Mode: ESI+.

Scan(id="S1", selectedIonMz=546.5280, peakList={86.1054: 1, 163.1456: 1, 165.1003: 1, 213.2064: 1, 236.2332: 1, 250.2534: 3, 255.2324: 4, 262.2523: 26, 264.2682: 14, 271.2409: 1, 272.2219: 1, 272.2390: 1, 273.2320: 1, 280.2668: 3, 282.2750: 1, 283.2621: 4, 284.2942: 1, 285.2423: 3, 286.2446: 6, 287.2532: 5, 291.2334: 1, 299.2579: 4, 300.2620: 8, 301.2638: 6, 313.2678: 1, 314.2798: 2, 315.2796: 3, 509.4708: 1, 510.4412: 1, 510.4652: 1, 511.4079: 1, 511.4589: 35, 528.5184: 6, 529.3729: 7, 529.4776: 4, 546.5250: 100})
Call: The ion is C36H68NO2+. It comes off at 422 s.

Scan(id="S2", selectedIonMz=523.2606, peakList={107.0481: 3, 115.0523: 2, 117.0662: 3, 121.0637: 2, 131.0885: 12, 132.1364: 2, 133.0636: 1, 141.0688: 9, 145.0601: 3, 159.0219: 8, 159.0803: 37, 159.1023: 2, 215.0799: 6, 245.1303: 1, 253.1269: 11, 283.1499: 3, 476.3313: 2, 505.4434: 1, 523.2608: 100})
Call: Low-mass fragments fit 159.1023 C8H15O3+, 145.0601 C5H9N2O3+. It comes off at 320 s.

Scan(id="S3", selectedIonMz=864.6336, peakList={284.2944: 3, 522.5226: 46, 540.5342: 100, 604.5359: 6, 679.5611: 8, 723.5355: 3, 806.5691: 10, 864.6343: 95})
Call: A weak lead: Hex2Cer 34:1;O2, C46H87NO13, [M+H]+. The selected precursor is its M+2 isotope peak. Confidence 0.69. It comes off at 367 s.

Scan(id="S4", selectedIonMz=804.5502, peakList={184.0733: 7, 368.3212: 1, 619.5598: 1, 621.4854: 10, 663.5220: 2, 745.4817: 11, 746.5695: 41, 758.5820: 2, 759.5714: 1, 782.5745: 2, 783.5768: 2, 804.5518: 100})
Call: Ion formula probably C46H79NO8P+. It comes off at 375 s.

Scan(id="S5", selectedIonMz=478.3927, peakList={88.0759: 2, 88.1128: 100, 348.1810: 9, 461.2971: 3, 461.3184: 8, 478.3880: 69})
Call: Ion formula probably C29H52NO4+. This scan alone may not settle the call. Confidence 0.88. It comes off at 442 s.
Peak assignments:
478.3880: precursor
88.1128: C5H14N+

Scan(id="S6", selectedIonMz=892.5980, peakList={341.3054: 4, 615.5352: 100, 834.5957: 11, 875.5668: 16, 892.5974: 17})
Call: Likely the lipid PI 37:3 (C46H83O13P, [M+NH4]+). Confidence 0.83. It comes off at 370 s.
Peak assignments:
892.5974: precursor
875.5668: C46H84O13P+ (NH3 lost)
615.5352: C40H71O4+

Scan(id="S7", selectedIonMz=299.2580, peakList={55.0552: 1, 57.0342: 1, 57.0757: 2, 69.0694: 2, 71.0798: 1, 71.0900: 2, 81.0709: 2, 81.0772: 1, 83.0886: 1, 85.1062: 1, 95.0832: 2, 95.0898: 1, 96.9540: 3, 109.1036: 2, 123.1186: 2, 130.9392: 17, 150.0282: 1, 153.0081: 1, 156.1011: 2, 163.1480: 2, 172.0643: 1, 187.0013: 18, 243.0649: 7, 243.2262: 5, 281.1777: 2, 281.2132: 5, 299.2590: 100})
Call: Low-mass fragments fit 69.0694 C5H9+. It comes off at 454 s.

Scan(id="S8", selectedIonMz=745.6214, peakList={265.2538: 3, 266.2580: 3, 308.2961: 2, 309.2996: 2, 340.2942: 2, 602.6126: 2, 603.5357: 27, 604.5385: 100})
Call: Ion formula probably C42H86N2O6P+. It comes off at 412 s.

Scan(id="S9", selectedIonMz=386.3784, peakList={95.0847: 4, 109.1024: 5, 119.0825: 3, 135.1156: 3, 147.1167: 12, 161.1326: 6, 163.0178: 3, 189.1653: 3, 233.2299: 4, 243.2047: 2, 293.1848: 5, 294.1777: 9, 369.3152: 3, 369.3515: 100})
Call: Neutral losses: NH3 to 369.3515. Formula candidates: C27H48N+ 0.92. The first would be C27H47N as [M+H]+. Assuming C27H48N+: assigned ions: 369.3515 C27H45+, 161.1326 C12H17+, 147.1167 C11H15+. It comes off at 360 s.

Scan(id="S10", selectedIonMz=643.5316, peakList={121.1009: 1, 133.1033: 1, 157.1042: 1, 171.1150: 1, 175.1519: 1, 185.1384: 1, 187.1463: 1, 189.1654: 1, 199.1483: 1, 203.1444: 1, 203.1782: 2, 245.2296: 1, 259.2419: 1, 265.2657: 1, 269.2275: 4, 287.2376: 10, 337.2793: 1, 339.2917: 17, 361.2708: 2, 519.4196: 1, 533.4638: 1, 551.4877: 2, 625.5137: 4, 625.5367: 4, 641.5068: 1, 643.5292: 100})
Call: The ion is C41H71O5+. Another ion of the same compound would help confirm this. It comes off at 457 s.

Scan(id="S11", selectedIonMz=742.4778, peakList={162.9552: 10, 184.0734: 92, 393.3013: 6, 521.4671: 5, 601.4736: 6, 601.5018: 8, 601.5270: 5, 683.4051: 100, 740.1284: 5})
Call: Neutral losses: C3H9N to 683.4051. Formula candidates: C38H74KNO8P+ 0.40. It comes off at 320 s.

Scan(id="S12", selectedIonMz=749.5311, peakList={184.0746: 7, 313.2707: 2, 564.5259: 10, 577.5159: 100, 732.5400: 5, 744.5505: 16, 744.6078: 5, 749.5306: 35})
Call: Ion formula probably C40H78O10P+. Another ion of the same compound would help confirm this. It comes off at 361 s.

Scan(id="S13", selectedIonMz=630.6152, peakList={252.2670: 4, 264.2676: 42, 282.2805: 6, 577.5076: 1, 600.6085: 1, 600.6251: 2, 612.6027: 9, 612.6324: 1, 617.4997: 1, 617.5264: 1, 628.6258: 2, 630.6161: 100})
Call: Neutral losses: H2O to 612.6027. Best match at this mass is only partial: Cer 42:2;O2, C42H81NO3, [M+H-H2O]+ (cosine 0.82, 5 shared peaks). It comes off at 475 s.

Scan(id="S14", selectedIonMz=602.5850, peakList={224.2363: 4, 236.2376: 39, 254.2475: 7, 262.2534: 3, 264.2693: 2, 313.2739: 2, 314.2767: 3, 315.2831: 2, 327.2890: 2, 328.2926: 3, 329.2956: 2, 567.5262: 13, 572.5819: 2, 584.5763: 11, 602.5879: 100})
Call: A weak lead: Cer 40:2;O2, C40H77NO3, [M+H-H2O]+. Confidence 0.54. It comes off at 483 s.
Peak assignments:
602.5879: precursor
584.5763: C40H74NO+ (H2O lost)
264.2693: C18H34N+
262.2534: C18H32N+
254.2475: C16H32NO+
236.2376: C16H30N+
224.2363: C15H30N+

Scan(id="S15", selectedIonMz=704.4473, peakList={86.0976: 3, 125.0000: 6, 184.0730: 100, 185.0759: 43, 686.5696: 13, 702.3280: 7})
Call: Formula candidates: C36H63N3NaO9+ 0.15. It comes off at 352 s.

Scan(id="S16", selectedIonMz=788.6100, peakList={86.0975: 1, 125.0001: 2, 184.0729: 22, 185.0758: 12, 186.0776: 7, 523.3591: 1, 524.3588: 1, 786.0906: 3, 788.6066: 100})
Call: The ion is C44H85NO8P+. The selected precursor is its M+2 isotope peak. It comes off at 403 s.

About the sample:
Method: positive mode QTOF lipidomics
Run type: pooled QC
Study: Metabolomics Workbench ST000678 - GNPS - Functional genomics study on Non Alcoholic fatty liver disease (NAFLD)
